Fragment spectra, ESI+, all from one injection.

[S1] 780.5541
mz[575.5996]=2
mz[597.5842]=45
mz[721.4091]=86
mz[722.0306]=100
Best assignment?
Tentative composition C42H80NNaO8P+. Much of the strong signal is not assigned to this ion. RT = 1151 s

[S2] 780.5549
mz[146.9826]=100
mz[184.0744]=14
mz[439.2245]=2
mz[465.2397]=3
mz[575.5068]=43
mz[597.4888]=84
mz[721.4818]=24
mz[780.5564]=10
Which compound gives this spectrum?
Ion C42H80NNaO8P+, likely [M+Na]+ of C42H80NO8P; structure open. Class: Glycerophospholipids. (p = 0.83). RT = 1158 s.
Assigned peaks: m/z 780.5564 C42H80NNaO8P+ precursor; m/z 721.4818 C39H71NaO8P+ (loss of C3H9N); m/z 575.5068 C37H67O4+; m/z 146.9826 C2H5NaO4P+

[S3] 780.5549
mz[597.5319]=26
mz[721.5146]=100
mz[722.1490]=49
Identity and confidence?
Tentative composition C42H80NNaO8P+. This scan alone may not settle the call. RT = 1158 s

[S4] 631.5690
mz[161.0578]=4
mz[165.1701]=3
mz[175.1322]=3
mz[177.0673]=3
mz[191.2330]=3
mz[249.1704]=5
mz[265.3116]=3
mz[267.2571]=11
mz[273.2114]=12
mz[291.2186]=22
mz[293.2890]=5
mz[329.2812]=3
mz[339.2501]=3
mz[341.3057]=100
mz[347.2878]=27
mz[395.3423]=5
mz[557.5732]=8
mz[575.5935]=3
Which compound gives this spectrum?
Tentative composition C41H75O4+. RT = 1166 s

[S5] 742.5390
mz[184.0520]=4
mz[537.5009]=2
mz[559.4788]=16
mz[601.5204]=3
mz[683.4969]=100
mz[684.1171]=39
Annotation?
Tentative composition C39H78NNaO8P+. This scan alone may not settle the call. RT = 1170 s

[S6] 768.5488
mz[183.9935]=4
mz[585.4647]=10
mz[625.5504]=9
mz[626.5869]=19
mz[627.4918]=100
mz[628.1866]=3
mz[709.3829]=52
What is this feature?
Ion formula C43H77NO8P+; adduct and structure open. Class: Glycerophospholipids. The selected precursor is its M+2 isotope peak. (p = 0.92). RT = 1172 s

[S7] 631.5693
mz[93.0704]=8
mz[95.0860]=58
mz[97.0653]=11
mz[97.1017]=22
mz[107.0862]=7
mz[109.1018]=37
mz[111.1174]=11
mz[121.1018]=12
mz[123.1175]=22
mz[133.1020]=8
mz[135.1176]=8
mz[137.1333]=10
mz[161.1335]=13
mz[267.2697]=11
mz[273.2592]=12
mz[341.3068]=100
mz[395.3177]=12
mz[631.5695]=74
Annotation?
Ion C41H75O4+, likely [M+H-H2O]+ of C41H76O5; structure open. Class: Glycerolipids. (p = 0.91). RT = 1175 s.
Assigned peaks: m/z 631.5695 C41H75O4+ precursor; m/z 395.3177 C24H43O4+; m/z 341.3068 C21H41O3+; m/z 273.2592 C20H33+; m/z 267.2697 C18H35O+; m/z 161.1335 C12H17+; m/z 137.1333 C10H17+; m/z 135.1176 C10H15+; m/z 133.1020 C10H13+; m/z 123.1175 C9H15+; m/z 121.1018 C9H13+; m/z 111.1174 C8H15+; m/z 109.1018 C8H13+; m/z 107.0862 C8H11+; m/z 97.1017 C7H13+; m/z 97.0653 C6H9O+; m/z 95.0860 C7H11+; m/z 93.0704 C7H9+

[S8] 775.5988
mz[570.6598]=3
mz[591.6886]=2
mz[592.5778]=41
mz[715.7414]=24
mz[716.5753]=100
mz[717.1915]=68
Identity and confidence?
Tentative composition C42H84N2O8P+. This scan alone may not settle the call. RT = 1177 s

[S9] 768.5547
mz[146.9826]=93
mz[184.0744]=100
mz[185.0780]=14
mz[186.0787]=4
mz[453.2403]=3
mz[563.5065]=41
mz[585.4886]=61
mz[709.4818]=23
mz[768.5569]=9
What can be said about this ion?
Tentative composition C41H80NNaO8P+. Class: Glycerophospholipids. (p = 0.74). RT = 1189 s.
Assigned peaks: m/z 768.5569 C41H80NNaO8P+ precursor; m/z 709.4818 C38H71NaO8P+ (loss of C3H9N); m/z 585.4886 C36H66NaO4+; m/z 563.5065 C36H67O4+; m/z 146.9826 C2H5NaO4P+

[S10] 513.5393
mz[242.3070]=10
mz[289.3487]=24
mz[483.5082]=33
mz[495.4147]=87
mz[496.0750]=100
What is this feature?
Likely inorganic or metal-containing ion. This scan alone may not settle the call. (p = 0.78). RT = 1191 s

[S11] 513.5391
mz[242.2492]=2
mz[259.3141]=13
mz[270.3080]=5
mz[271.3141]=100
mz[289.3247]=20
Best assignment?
Likely inorganic or metal-containing ion. This scan alone may not settle the call. (p = 0.76). RT = 1201 s

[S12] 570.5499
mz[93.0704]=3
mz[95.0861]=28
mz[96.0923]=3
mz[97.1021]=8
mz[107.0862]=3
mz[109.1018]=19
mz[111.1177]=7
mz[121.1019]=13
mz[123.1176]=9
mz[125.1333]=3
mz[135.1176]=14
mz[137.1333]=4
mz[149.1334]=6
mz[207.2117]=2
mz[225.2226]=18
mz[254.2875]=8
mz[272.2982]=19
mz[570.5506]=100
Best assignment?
Small ions: 149.1334 C11H17+, 137.1333 C10H17+, 135.1176 C10H15+, 125.1333 C9H17+, 123.1176 C9H15+, 121.1019 C9H13+, 111.1177 C8H15+, 109.1018 C8H13+, 107.0862 C8H11+, 97.1021 C7H13+, 95.0861 C7H11+, 93.0704 C7H9+. No confident formula. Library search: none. RT = 1203 s

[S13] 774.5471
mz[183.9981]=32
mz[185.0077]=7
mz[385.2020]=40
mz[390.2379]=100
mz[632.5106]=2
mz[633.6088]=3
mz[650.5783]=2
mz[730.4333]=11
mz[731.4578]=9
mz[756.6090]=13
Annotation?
Tentative composition C45H77NO7P+. RT = 1210 s

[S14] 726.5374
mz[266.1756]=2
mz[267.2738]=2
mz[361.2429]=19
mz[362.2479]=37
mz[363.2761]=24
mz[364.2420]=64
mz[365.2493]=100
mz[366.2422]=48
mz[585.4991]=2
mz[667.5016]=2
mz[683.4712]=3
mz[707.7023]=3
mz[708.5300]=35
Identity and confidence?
Tentative composition C41H75NO7P+. The selected precursor is its M+2 isotope peak. (p = 0.62). RT = 1223 s

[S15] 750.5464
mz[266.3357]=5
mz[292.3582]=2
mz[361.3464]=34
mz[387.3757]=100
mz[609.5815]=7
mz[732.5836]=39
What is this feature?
Tentative composition C43H77NO7P+. RT = 1224 s

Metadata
Sample origin: Homo sapiens
Mass spectrometer: LTQ Orbitrap Velos
Study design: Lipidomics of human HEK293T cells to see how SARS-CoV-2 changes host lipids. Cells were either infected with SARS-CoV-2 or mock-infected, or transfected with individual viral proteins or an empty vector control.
Time: 48 h
Treatment: viral protein NSP5 plasmid
Strain: HEK293T
Material: cells
Study: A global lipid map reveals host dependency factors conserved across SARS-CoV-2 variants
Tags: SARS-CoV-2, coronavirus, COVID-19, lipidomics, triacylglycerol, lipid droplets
